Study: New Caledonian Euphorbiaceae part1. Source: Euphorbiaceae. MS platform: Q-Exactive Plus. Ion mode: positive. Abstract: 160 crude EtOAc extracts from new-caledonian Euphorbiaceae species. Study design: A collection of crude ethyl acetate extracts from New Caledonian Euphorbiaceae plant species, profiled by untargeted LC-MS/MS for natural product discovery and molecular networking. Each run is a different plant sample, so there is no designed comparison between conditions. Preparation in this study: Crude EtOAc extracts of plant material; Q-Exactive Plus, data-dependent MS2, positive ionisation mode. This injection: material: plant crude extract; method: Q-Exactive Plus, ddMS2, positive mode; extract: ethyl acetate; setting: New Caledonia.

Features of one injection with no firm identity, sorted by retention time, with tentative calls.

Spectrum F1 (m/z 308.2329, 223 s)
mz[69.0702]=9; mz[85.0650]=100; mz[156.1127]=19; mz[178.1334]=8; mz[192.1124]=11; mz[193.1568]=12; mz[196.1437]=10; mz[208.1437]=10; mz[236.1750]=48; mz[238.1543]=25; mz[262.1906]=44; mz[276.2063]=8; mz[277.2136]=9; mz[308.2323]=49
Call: Low-mass fragments fit 156.1127 C7H14N3O+, 85.0650 C5H9O+, 69.0702 C5H9+.

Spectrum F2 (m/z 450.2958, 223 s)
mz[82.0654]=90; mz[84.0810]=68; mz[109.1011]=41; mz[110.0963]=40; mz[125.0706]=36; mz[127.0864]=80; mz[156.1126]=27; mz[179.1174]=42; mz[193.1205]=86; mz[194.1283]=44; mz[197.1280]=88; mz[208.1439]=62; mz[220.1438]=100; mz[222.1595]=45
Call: Low-mass fragments fit 156.1126 C7H14N3O+, 110.0963 C7H12N+, 109.1011 C8H13+, 84.0810 C5H10N+, 82.0654 C5H8N+. Possible markers: 84.0810 (lysine or pipecolate immonium).

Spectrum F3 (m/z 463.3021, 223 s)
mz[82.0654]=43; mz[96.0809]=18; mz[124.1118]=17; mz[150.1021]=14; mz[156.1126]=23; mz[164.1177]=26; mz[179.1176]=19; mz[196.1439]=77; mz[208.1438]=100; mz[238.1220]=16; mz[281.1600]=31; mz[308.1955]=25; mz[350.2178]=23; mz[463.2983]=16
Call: Low-mass fragments fit 164.1177 C9H14N3+, 156.1126 C7H14N3O+, 150.1021 C8H12N3+, 124.1118 C8H14N+, 96.0809 C6H10N+, 82.0654 C5H8N+.

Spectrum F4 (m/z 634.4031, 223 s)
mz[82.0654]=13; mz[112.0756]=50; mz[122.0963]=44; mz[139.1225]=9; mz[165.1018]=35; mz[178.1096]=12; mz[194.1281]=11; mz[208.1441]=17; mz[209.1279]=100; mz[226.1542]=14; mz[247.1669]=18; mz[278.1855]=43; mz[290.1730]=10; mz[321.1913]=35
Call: Low-mass fragments fit 139.1225 C8H15N2+, 122.0963 C8H12N+, 82.0654 C5H8N+.

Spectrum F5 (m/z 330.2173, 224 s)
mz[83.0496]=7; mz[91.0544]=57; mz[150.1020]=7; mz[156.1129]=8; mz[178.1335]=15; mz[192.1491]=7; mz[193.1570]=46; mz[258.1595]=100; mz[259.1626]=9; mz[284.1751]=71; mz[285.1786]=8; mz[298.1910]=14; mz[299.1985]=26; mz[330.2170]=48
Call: Low-mass fragments fit 156.1129 C7H14N3O+, 150.1020 C8H12N3+, 91.0544 C7H7+, 83.0496 C5H7O+. Possible markers: 91.0544 (benzyl or tropylium).

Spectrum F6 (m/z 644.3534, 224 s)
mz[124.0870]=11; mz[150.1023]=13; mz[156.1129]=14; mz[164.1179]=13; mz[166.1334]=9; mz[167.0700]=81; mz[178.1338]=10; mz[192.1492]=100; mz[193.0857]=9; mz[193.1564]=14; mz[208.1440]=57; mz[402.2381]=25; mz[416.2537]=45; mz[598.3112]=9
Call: Low-mass fragments fit 166.1334 C9H16N3+, 164.1179 C9H14N3+, 156.1129 C7H14N3O+, 150.1023 C8H12N3+, 124.0870 C6H10N3+.

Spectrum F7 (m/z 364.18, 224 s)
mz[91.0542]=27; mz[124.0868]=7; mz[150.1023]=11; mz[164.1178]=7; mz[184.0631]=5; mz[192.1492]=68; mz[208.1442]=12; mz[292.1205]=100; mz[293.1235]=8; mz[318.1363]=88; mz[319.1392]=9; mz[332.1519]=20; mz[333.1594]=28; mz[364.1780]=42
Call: Low-mass fragments fit 164.1178 C9H14N3+, 150.1023 C8H12N3+, 124.0868 C6H10N3+, 91.0542 C7H7+. Possible markers: 91.0542 (benzyl or tropylium).

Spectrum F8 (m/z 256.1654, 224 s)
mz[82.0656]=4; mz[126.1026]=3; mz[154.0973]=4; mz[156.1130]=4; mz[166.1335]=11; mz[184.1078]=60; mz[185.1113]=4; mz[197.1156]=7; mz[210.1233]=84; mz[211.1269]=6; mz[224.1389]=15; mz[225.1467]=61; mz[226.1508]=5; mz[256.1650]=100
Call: Low-mass fragments fit 166.1335 C9H16N3+, 154.0973 C7H12N3O+.

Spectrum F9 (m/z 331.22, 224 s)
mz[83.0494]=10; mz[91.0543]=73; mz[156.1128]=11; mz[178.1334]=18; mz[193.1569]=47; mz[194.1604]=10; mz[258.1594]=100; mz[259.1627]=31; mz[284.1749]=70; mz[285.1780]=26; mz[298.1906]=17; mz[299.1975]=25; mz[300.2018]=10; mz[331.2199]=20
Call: Low-mass fragments fit 156.1128 C7H14N3O+, 91.0543 C7H7+, 83.0494 C5H7O+. Possible markers: 91.0543 (benzyl or tropylium).

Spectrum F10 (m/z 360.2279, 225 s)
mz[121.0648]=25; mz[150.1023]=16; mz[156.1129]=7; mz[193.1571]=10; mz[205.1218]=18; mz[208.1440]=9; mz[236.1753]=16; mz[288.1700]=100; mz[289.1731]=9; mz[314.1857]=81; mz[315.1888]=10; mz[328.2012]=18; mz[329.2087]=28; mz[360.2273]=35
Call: Low-mass fragments fit 156.1129 C7H14N3O+, 150.1023 C8H12N3+.

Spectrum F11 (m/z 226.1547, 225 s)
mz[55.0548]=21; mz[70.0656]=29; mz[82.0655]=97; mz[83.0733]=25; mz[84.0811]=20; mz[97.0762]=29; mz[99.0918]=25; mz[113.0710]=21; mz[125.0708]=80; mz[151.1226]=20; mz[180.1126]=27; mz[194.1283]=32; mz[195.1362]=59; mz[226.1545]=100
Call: Low-mass fragments fit 151.1226 C9H15N2+, 113.0710 C5H9N2O+, 99.0918 C5H11N2+, 97.0762 C5H9N2+, 84.0811 C5H10N+, 82.0655 C5H8N+, 70.0656 C4H8N+, 55.0548 C4H7+. Possible markers: 84.0811 (lysine or pipecolate immonium), 70.0656 (proline immonium).

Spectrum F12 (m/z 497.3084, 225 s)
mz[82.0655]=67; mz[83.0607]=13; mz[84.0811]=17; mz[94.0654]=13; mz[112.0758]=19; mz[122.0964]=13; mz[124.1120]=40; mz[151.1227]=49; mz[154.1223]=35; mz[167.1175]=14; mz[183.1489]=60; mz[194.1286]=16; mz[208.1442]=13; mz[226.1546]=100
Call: Low-mass fragments fit 151.1227 C9H15N2+, 124.1120 C8H14N+, 122.0964 C8H12N+, 112.0758 C6H10NO+, 94.0654 C6H8N+, 84.0811 C5H10N+, 83.0607 C4H7N2+, 82.0655 C5H8N+. Possible markers: 84.0811 (lysine or pipecolate immonium).

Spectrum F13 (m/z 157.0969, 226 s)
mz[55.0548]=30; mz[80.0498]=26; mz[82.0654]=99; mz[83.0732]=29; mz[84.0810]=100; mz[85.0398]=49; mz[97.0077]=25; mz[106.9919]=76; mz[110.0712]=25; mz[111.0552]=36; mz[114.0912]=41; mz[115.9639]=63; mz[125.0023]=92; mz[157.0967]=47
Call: Low-mass fragments fit 111.0552 C5H7N2O+, 110.0712 C5H8N3+, 85.0398 C3H5N2O+, 84.0810 C5H10N+, 82.0654 C5H8N+, 80.0498 C5H6N+, 55.0548 C4H7+. Possible markers: 110.0712 (histidine immonium), 84.0810 (lysine or pipecolate immonium).

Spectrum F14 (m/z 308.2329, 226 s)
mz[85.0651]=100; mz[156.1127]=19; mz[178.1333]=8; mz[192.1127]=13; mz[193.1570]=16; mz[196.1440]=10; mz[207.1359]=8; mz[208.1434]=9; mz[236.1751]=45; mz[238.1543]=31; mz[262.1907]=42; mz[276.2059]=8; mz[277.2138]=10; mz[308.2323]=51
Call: Low-mass fragments fit 156.1127 C7H14N3O+, 85.0651 C5H9O+.

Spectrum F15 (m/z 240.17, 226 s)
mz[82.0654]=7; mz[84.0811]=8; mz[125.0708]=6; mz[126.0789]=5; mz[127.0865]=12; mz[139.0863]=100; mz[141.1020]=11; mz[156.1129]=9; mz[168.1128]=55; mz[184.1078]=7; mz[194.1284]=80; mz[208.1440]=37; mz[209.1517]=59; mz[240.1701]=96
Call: Low-mass fragments fit 168.1128 C8H14N3O+, 156.1129 C7H14N3O+, 84.0811 C5H10N+, 82.0654 C5H8N+.

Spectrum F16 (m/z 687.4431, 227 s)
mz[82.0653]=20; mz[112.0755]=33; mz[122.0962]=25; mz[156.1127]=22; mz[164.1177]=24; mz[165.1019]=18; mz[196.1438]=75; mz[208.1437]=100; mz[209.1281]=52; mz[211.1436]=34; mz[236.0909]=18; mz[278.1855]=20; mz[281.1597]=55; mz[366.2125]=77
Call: Low-mass fragments fit 164.1177 C9H14N3+, 156.1127 C7H14N3O+, 122.0962 C8H12N+, 82.0653 C5H8N+.

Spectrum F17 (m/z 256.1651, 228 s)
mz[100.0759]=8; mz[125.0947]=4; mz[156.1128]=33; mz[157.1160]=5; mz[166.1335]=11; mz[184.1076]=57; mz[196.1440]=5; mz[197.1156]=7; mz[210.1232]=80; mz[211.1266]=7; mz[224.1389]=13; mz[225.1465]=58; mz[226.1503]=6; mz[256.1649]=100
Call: Low-mass fragments fit 166.1335 C9H16N3+, 156.1128 C7H14N3O+, 100.0759 C5H10NO+.

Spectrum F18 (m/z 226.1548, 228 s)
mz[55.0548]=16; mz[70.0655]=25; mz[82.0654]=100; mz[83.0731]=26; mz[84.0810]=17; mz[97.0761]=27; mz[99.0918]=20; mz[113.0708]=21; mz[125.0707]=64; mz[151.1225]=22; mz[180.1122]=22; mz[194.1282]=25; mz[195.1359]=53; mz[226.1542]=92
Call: Low-mass fragments fit 151.1225 C9H15N2+, 113.0708 C5H9N2O+, 99.0918 C5H11N2+, 97.0761 C5H9N2+, 84.0810 C5H10N+, 82.0654 C5H8N+, 70.0655 C4H8N+, 55.0548 C4H7+. Possible markers: 84.0810 (lysine or pipecolate immonium), 70.0655 (proline immonium).

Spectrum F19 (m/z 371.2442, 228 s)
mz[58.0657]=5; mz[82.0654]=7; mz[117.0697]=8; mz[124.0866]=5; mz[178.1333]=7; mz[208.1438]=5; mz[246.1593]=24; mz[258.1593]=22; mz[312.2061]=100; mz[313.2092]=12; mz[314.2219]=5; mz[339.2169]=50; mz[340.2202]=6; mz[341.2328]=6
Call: Low-mass fragments fit 117.0697 C9H9+, 82.0654 C5H8N+.

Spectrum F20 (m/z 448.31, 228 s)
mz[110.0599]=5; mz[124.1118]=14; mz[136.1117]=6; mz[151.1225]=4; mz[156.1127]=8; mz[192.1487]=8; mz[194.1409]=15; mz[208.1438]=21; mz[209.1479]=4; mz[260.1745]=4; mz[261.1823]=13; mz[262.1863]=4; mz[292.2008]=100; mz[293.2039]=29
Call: Low-mass fragments fit 156.1127 C7H14N3O+, 136.1117 C9H14N+, 124.1118 C8H14N+.

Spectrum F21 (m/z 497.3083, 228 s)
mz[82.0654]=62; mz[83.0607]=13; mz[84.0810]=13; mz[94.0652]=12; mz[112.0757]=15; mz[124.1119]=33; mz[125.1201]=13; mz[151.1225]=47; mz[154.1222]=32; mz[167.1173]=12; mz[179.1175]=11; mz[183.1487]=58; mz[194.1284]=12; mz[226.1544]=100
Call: Low-mass fragments fit 151.1225 C9H15N2+, 124.1119 C8H14N+, 94.0652 C6H8N+, 84.0810 C5H10N+, 83.0607 C4H7N2+, 82.0654 C5H8N+.

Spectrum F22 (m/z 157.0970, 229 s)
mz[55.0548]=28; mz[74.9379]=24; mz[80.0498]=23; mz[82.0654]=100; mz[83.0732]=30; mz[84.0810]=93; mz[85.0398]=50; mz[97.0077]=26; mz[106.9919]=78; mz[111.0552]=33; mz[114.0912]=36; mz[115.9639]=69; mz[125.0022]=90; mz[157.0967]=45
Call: Low-mass fragments fit 111.0552 C5H7N2O+, 85.0398 C3H5N2O+, 84.0810 C5H10N+, 82.0654 C5H8N+, 80.0498 C5H6N+, 55.0548 C4H7+. Possible markers: 84.0810 (lysine or pipecolate immonium).

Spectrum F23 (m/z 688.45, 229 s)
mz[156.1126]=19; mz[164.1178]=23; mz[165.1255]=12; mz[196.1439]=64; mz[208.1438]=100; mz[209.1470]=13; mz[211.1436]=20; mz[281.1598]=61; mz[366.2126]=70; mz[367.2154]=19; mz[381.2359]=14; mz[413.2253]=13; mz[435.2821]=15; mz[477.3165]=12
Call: Low-mass fragments fit 164.1178 C9H14N3+, 156.1126 C7H14N3O+.

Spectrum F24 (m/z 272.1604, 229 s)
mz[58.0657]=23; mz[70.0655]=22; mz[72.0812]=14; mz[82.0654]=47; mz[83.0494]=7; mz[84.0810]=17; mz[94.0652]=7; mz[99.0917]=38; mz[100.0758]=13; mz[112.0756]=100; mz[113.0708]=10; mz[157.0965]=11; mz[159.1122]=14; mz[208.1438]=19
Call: Low-mass fragments fit 113.0708 C5H9N2O+, 100.0758 C5H10NO+, 99.0917 C5H11N2+, 94.0652 C6H8N+, 84.0810 C5H10N+, 83.0494 C5H7O+, 82.0654 C5H8N+, 72.0812 C4H10N+, 70.0655 C4H8N+, 58.0657 C3H8N+. Possible markers: 84.0810 (lysine or pipecolate immonium), 70.0655 (proline immonium).

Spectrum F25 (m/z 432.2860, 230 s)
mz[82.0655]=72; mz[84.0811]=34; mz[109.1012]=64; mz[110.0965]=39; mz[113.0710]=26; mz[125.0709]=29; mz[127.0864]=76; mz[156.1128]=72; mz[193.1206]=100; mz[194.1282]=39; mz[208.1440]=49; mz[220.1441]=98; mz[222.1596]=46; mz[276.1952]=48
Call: Low-mass fragments fit 156.1128 C7H14N3O+, 113.0710 C5H9N2O+, 110.0965 C7H12N+, 109.1012 C8H13+, 84.0811 C5H10N+, 82.0655 C5H8N+. Possible markers: 84.0811 (lysine or pipecolate immonium).

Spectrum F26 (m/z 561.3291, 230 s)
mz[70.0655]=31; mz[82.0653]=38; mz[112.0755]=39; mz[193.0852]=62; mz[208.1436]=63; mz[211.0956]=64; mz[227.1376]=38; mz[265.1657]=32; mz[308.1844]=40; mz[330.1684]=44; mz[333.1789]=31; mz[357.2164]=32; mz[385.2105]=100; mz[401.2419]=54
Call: Low-mass fragments fit 82.0653 C5H8N+, 70.0655 C4H8N+. Possible markers: 70.0655 (proline immonium).

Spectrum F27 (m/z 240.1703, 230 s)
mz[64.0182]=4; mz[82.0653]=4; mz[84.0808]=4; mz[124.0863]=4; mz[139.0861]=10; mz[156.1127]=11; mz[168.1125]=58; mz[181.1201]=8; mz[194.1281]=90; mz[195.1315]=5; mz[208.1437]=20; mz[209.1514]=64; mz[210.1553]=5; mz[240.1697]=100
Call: Low-mass fragments fit 156.1127 C7H14N3O+.

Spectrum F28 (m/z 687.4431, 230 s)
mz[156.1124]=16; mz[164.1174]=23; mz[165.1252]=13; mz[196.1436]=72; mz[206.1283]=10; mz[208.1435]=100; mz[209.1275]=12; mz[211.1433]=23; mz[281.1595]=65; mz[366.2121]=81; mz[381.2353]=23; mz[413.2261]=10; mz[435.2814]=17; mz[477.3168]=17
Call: Not annotated.

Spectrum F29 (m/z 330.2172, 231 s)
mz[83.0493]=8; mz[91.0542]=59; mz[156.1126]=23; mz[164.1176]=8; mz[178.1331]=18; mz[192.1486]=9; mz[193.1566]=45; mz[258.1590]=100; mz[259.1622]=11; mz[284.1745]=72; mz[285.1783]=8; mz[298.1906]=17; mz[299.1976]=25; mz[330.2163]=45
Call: Low-mass fragments fit 91.0542 C7H7+, 83.0493 C5H7O+. Possible markers: 91.0542 (benzyl or tropylium).
